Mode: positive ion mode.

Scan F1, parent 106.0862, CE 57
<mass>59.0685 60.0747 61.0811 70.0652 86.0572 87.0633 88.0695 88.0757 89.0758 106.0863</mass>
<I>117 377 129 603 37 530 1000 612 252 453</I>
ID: The ion is C4H12NO2+. Some main peaks are unassigned, so the spectrum may be mixed. The spectrum may be mixed. tR 8.6 min.

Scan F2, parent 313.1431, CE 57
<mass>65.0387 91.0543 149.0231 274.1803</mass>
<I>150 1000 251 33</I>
<annotation>"C5H5+" "C7H7+" "C8H5O3+" ""</annotation>
ID: Likely Benzyl butyl phthalate, CCCCOC(=O)c1ccccc1C(=O)OCc1ccccc1 or a close isomer (C19H20O4, [M+H]+). Confidence 0.84. tR 9.1 min.
Possible structures for C19H20O4 [M+H]+ (probability): 84% Benzyl butyl phthalate, CCCCOC(=O)c1ccccc1C(=O)OCc1ccccc1; 16% something else

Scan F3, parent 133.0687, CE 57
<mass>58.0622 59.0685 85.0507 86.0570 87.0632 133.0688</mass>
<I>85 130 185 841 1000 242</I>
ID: Neutral losses: CH2O2 to 87.0632, C2H2O3 to 59.0685. tR 8.8 min.

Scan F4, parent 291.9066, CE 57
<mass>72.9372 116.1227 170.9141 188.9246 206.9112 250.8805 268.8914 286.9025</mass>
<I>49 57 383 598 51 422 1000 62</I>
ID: Likely inorganic or metal-containing ion. Confidence 0.80. tR 9.0 min.

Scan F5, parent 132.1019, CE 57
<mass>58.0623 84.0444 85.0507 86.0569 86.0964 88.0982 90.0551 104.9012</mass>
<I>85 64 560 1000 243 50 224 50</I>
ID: Ion C6H14NO2+, likely [M+H]+ of C6H13NO2; structure open. The spectrum may be mixed. tR 8.8 min.

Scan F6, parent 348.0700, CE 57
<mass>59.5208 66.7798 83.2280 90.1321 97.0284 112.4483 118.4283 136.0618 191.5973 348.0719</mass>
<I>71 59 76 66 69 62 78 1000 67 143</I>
<annotation>"" "" "" "" "C5H5O2+" "" "" "C5H6N5+ protonated adenine" "" "precursor"</annotation>
ID: [M+H]+ of C10H14N5O7P, probably adenosine 5'-monophosphate, Nc1ncnc2c1ncn2C1OC(COP(=O)(O)O)C(O)C1O. A better scan would help confirm this. Confidence 0.72. tR 8.9 min.
Possible structures for C10H14N5O7P [M+H]+ (probability): 72% adenosine 5'-monophosphate, Nc1ncnc2c1ncn2C1OC(COP(=O)(O)O)C(O)C1O; 3% 2'-Adenylic acid, Nc1ncnc2c1ncn2C1OC(CO)C(O)C1OP(=O)(O)O; 3% 3'-AMP, Nc1ncnc2c1ncn2C1OC(CO)C(OP(=O)(O)O)C1O; 22% something else

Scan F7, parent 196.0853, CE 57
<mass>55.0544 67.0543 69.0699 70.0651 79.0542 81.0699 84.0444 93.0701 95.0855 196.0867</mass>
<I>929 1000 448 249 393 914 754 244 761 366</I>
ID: By mass alone: 93.0701 C7H9+, 79.0542 C6H7+, 70.0651 C4H8N+, 67.0543 C5H7+, 55.0544 C4H7+. Often a marker: 70.0651 (proline immonium); isomers are possible. The spectrum may be mixed. tR 8.5 min.

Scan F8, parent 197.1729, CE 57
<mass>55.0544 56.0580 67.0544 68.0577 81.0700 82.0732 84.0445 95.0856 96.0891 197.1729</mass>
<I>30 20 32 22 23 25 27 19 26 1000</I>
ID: Ion C12H22NO+, likely [M+H]+ of C12H21NO; structure open. What was isolated is the M+1 isotope of that ion. Confidence 0.70. tR 8.5 min.

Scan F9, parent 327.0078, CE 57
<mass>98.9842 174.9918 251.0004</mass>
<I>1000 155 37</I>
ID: Tentative composition C9H19Cl3O4P+. Confidence 0.88. tR 9.1 min.
Possible structures for C9H18Cl3O4P [M+H]+ (probability): 30% Tris(1-chloro-2-propyl)phosphate, CC(CCl)OP(=O)(OC(C)CCl)OC(C)CCl; 4% Tris(2-chloropropyl) phosphate, CC(Cl)COP(=O)(OCC(C)Cl)OCC(C)Cl; 66% something else

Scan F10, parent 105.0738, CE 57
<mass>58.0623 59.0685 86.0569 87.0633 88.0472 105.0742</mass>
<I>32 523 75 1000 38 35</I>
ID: Neutral losses: H2O to 87.0633, CH2O2 to 59.0685. tR 8.7 min.

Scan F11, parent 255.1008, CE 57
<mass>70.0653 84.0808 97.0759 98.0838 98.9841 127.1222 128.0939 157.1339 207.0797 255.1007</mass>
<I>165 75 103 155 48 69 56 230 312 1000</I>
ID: Ranked ion formulas (unconfirmed): C8H19N2O5S+, score 0.77. If right, neutral C8H18N2O5S, [M+H]+. If C8H19N2O5S+: assigned ions: 207.0797 C7H15N2O3S+, 157.1339 C8H17N2O+, 127.1222 C7H15N2+, 97.0759 C5H9N2+, 84.0808 C5H10N+, 70.0653 C4H8N+. tR 8.4 min.

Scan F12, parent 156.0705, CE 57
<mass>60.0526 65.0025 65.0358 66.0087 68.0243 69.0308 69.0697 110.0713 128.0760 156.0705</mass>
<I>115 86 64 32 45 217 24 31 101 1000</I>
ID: Neutral losses: CO to 128.0760. tR 8.5 min.

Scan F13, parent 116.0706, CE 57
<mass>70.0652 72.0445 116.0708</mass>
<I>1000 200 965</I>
<annotation>"C4H8N+ loss of CH2O2" "C3H6NO+ loss of C2H4O" "precursor"</annotation>
ID: Ion C5H10NO2+, likely [M+H]+ of C5H9NO2; structure open. A better scan would help confirm this. Confidence 0.72. tR 8.8 min.
Possible structures for C5H9NO2 [M+H]+ (probability): 29% Proline, O=C(O)C1CCCN1; 3% 2-amino-3-methylbut-3-enoic acid, C=C(C)C(N)C(=O)O; 68% something else

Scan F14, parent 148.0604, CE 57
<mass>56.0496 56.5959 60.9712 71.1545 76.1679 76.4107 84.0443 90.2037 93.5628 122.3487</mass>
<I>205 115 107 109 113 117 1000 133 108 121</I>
<annotation>"C3H6N+ loss of C2H4O4" "" "" "" "" "" "C4H6NO+ loss of CH2O2 + H2O" "" "" ""</annotation>
ID: Ion C5H10NO4+, likely [M+H]+ of C5H9NO4; structure open. Likely class: Carboxylic acids and derivatives. Confidence 0.77. tR 8.7 min.
Possible structures for C5H9NO4 [M+H]+ (probability): 48% glutamic acid, NC(CCC(=O)O)C(=O)O; 7% 4-Hydroxyglutamate semialdehyde, NC(CC(O)C=O)C(=O)O; 45% something else

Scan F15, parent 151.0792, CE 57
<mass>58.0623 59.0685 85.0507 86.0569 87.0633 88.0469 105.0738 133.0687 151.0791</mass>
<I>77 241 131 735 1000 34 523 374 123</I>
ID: Neutral losses: H2O to 133.0687, CH2O2 to 105.0738, CH2O2 + H2O to 87.0633. tR 8.8 min.

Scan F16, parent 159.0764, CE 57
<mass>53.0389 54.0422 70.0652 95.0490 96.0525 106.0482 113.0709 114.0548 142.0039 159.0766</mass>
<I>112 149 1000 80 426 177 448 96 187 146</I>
<annotation>"C4H5+" "" "C4H8N+ loss of C2H3NO3" "" "" "" "C5H9N2O+ loss of CH2O2" "C5H8NO2+ loss of CH3NO" "" "precursor"</annotation>
ID: Ion C6H11N2O3+, likely [M+H]+ of C6H10N2O3; structure open. Confidence 0.88. tR 8.8 min.
Possible structures for C6H10N2O3 [M+H]+ (probability): 9% NC(CCCN=C=O)C(=O)O (in silico); 7% 2-oxo-1,3-diazepane-4-carboxylic acid, O=C1NCCCC(C(=O)O)N1; 84% something else

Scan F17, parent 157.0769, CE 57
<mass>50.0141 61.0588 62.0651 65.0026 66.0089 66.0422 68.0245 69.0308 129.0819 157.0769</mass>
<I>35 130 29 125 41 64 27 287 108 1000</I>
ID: Neutral losses: CO to 129.0819. tR 8.5 min.

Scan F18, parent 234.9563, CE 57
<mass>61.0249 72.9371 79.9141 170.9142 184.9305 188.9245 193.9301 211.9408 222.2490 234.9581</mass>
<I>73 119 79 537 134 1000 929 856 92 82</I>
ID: Likely inorganic or metal-containing ion. Confidence 0.80. tR 9.2 min.

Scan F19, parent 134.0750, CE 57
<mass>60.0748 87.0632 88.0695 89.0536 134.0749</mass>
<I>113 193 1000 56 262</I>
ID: Neutral losses: CH2O2 to 88.0695, C2H2O3 to 60.0748. tR 8.5 min.

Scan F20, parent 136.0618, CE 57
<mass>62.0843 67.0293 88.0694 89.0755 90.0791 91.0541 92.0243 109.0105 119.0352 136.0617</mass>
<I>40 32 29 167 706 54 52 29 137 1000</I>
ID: Tentative composition C5H6N5+. The spectrum may be mixed. tR 8.7 min.

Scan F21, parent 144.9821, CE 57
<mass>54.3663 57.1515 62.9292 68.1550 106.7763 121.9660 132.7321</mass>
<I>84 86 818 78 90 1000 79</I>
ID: Likely inorganic or metal-containing ion. Confidence 0.80. tR 9.1 min.

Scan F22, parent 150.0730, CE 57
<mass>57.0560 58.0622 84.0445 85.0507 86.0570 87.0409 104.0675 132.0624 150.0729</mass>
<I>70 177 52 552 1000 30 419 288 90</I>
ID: Neutral losses: H2O to 132.0624, CH2O2 to 104.0675, CH2O2 + H2O to 86.0570. tR 8.7 min.

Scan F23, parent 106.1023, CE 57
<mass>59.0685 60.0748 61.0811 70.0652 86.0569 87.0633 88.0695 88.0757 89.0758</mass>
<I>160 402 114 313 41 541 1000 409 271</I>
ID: No confident match or formula. tR 8.6 min.

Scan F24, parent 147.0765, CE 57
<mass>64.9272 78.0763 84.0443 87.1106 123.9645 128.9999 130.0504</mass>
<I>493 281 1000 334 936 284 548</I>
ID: [M+H]+ of C5H10N2O3, probably Glutamine, NC(=O)CCC(N)C(=O)O. Some main peaks are unassigned, so the spectrum may be mixed. tR 8.5 min.

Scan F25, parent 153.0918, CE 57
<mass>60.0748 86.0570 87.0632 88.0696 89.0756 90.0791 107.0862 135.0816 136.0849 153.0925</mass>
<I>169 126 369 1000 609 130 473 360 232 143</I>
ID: Neutral losses: H2O to 135.0816, CH2O2 to 107.0862, CH2O2 + H2O to 89.0756. tR 8.7 min.

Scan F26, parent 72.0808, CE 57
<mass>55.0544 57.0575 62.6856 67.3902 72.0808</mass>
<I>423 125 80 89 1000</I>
<annotation>"C4H7+ loss of NH3" "" "" "" "precursor"</annotation>
ID: The ion is C4H10N+. Confidence 1.00. tR 9.0 min.

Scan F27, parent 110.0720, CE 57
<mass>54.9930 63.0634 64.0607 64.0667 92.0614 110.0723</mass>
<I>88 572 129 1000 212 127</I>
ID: Neutral losses: H2O to 92.0614, CH2O2 to 64.0667. tR 8.7 min.

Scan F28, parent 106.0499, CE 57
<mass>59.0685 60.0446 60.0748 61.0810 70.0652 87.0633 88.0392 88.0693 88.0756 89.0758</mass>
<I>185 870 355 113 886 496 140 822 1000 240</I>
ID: Ion C3H8NO3+, likely [M+H]+ of C3H7NO3; structure open. Some main peaks are unassigned, so the spectrum may be mixed. The spectrum may be mixed. tR 8.6 min.

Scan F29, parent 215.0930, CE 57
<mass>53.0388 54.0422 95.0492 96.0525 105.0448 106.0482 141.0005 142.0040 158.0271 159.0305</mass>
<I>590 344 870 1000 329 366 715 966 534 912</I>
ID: Neutral losses: C4H8 to 159.0305. By mass alone: 105.0448 C6H5N2+, 95.0492 C6H7O+, 53.0388 C4H5+. tR 8.6 min.

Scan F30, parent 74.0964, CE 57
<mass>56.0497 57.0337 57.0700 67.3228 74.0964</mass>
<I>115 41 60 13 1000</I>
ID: Tentative composition C4H12N+. tR 9.0 min.

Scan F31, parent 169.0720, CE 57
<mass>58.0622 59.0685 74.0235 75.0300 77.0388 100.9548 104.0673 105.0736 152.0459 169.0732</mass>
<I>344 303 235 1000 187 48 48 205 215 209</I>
<annotation>"" "" "C2H4NO2+ loss of C4H5N3" "" "" "" "" "" "C6H6N3O2+ loss of NH3" "precursor"</annotation>
ID: Tentative composition C6H9N4O2+. Confidence 0.89. tR 8.5 min.

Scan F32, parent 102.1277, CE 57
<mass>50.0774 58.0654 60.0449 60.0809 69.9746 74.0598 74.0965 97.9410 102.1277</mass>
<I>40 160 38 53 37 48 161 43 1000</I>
<annotation>"" "C3H8N+ loss of C3H8" "" "C3H10N+ loss of C3H6" "" "" "C4H12N+ loss of C2H4" "" "precursor"</annotation>
ID: Ion C6H16N+, likely [M+H]+ of C6H15N; structure open. Likely class: Organonitrogen compounds. A better scan would help confirm this. Confidence 0.82. tR 9.1 min.
Possible structures for C6H15N [M+H]+ (probability): 29% Triethylamine, CCN(CC)CC; 16% hexylamine, CCCCCCN; 55% something else

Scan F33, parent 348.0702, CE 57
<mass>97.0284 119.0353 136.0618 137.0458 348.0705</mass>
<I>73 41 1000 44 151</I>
<annotation>"C5H5O2+" "C5H3N4+" "C5H6N5+ protonated adenine" "C5H5N4O+" "precursor"</annotation>
ID: [M+H]+ of C10H14N5O7P, probably adenosine 5'-monophosphate, Nc1ncnc2c1ncn2C1OC(COP(=O)(O)O)C(O)C1O. Confidence 0.77. tR 9.0 min.
Possible structures for C10H14N5O7P [M+H]+ (probability): 77% adenosine 5'-monophosphate, Nc1ncnc2c1ncn2C1OC(COP(=O)(O)O)C(O)C1O; 4% 2'-Adenylic acid, Nc1ncnc2c1ncn2C1OC(CO)C(O)C1OP(=O)(O)O; 3% 3'-AMP, Nc1ncnc2c1ncn2C1OC(CO)C(OP(=O)(O)O)C1O; 16% something else

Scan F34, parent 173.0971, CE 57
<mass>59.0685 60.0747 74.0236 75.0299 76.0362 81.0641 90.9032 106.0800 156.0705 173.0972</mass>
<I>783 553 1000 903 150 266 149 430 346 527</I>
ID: Neutral losses: NH3 to 156.0705. tR 8.5 min.

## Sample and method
Acquired on: Thermo Q Exactive HF hybrid Orbitrap
Sample: run type: blank
Dataset: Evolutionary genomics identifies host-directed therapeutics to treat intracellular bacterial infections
